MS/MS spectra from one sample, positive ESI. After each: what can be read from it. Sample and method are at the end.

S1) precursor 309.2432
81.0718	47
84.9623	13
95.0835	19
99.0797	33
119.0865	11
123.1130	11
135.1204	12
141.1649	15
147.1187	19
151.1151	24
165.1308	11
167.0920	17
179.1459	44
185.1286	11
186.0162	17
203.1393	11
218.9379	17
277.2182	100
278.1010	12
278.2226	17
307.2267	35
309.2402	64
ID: By mass alone: 119.0865 C9H11+. Formula: undetermined. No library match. It comes off at 9.7 min.

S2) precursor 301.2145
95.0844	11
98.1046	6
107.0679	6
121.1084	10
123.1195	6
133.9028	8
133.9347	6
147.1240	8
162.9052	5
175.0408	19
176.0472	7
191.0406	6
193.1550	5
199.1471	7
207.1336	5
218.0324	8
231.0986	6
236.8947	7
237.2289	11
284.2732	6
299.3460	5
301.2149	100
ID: Ion formula probably C18H30NaO2+. This ion alone may not settle the call. It comes off at 9.8 min.

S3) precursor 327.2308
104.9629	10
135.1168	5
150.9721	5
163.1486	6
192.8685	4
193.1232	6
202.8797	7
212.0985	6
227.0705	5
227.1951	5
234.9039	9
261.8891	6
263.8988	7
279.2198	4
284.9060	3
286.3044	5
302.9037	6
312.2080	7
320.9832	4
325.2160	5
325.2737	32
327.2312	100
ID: Composition C20H32NaO2+; not identified further. This ion alone may not settle the call. It comes off at 10.2 min.

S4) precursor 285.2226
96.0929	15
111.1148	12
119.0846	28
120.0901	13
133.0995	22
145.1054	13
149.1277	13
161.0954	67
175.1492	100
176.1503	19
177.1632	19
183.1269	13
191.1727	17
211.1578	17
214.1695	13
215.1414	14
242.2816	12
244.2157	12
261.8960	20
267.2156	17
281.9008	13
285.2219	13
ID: Ion formula probably C20H29O+. It comes off at 10.5 min.

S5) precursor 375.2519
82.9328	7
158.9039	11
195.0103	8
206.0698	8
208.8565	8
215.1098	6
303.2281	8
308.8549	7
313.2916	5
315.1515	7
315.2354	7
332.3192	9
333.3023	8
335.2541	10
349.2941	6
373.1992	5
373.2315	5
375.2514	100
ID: Ion formula probably C21H36NaO4+. This ion alone may not settle the call. It comes off at 10.6 min.

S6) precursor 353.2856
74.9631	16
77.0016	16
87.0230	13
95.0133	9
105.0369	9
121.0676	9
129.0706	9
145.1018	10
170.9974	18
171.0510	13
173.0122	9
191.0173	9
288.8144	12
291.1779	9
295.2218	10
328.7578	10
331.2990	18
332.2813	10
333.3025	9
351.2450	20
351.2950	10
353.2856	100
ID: By mass alone: 145.1018 C11H13+, 129.0706 C10H9+, 95.0133 C5H3O2+. Formula: undetermined. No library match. It comes off at 10.7 min.

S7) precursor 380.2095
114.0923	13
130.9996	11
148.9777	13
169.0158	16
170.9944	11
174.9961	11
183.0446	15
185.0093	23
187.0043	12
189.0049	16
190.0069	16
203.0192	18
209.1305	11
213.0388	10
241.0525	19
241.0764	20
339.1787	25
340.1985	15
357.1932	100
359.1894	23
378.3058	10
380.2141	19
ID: By mass alone: 114.0923 C6H12NO+. Formula: undetermined. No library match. It comes off at 10.8 min.

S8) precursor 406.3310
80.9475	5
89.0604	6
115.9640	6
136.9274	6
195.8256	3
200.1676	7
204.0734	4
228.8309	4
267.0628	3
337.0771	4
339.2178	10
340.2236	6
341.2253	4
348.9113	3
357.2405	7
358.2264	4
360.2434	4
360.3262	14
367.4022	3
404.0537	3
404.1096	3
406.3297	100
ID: Composition C23H45NNaO3+; not identified further. This ion alone may not settle the call. It comes off at 10.9 min.

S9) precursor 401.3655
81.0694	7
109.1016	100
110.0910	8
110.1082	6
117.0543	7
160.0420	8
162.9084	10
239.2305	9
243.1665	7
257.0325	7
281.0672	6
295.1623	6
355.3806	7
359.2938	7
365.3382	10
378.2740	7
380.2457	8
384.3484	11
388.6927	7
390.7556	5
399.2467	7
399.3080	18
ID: By mass alone: 117.0543 C5H9O3+, 109.1016 C8H13+, 81.0694 C6H9+. Candidate ion formulas, none certain: C24H49O4+ 0.08. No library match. It comes off at 11.0 min.

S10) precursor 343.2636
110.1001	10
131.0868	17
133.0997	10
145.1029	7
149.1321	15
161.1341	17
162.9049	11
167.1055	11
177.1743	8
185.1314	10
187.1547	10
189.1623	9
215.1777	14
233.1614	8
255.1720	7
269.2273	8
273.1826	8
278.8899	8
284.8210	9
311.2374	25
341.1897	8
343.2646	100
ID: Ion formula probably C23H35O2+. It comes off at 11.2 min.

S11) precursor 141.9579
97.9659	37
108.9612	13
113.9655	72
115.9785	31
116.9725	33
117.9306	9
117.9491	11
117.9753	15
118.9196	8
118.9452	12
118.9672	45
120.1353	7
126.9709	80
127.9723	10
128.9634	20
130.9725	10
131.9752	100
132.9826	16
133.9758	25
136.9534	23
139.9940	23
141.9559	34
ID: Reads as inorganic or metal-containing ion. Estimated probability 0.80. It comes off at 13.4 min.

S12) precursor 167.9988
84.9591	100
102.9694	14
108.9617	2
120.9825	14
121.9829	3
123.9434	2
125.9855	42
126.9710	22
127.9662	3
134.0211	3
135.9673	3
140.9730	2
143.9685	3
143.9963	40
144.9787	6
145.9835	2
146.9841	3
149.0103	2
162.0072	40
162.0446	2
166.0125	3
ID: Reads as inorganic or metal-containing ion. Estimated probability 0.80. It comes off at 13.4 min.

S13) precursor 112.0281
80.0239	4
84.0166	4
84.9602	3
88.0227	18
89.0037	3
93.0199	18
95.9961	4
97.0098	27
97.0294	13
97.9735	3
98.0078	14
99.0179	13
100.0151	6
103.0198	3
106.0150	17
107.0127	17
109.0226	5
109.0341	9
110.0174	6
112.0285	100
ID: Formula: undetermined. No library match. It comes off at 13.6 min.

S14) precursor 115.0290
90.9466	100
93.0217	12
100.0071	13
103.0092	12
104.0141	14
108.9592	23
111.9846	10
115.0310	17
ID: Reads as inorganic or metal-containing ion. This scan alone may not settle the call. Estimated probability 0.68. It comes off at 13.7 min.

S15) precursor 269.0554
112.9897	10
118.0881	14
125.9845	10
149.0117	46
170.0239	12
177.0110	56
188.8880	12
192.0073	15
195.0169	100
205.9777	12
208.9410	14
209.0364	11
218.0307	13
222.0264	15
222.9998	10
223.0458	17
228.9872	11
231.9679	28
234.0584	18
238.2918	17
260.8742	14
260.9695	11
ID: Reads as metal adduct ion. This scan alone may not settle the call. Estimated probability 0.75. It comes off at 13.7 min.

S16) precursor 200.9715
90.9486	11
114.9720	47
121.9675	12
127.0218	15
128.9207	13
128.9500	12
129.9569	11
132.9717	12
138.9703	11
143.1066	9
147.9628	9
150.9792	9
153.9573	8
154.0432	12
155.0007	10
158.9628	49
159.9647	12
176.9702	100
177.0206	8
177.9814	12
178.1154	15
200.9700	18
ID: Reads as inorganic or metal-containing ion. Estimated probability 0.65. It comes off at 13.7 min.

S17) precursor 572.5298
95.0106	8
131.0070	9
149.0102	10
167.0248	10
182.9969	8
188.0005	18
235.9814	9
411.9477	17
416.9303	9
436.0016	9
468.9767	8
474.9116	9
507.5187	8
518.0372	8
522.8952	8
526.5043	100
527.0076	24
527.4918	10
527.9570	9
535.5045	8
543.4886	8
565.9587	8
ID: Reads as inorganic or metal-containing ion. Estimated probability 0.65. It comes off at 13.8 min.

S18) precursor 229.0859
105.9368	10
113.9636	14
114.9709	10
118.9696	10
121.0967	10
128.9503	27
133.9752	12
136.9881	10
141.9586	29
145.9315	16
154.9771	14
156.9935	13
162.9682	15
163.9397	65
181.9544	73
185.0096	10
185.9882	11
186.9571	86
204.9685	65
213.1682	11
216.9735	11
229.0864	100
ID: Ion formula probably C14H13O3+. The call may need more than this one scan. Some main peaks are unassigned, so the spectrum may be mixed. It comes off at 14.2 min.

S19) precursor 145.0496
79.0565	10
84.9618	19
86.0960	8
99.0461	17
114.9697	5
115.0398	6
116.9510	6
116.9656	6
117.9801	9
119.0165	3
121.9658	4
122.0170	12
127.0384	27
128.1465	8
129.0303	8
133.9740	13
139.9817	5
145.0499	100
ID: Mass differences fit H2O to 127.0384, CH2O to 115.0398. By mass alone: 115.0398 C5H7O3+. Formula: undetermined. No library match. It comes off at 14.3 min.

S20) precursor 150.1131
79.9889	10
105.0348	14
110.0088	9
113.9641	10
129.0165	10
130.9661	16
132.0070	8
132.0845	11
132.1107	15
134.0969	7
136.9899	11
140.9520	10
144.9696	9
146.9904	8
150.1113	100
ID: Ion formula probably C6H16NO3+. This ion alone may not settle the call. It comes off at 14.3 min.

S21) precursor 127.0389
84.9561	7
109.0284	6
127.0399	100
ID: Ion formula probably C6H7O3+. It comes off at 14.6 min.

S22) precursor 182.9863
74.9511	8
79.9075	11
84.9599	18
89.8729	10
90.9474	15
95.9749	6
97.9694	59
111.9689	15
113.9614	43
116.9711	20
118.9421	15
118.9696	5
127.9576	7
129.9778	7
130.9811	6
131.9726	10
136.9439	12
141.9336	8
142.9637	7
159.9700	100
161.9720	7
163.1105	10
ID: Reads as inorganic or metal-containing ion. Estimated probability 0.65. It comes off at 15.0 min.

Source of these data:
Sample origin: Mus musculus
Mass spectrometer: Bruker impact HD (Q-TOF)
Preparation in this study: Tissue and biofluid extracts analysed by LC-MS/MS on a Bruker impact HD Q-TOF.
Material: maternal liver
Time: embryonic day 17.5
Treatment: saline (vehicle control)
Data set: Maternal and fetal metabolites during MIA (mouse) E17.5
Keywords: Microbiome, pregnancy, fetomaternal
MassIVE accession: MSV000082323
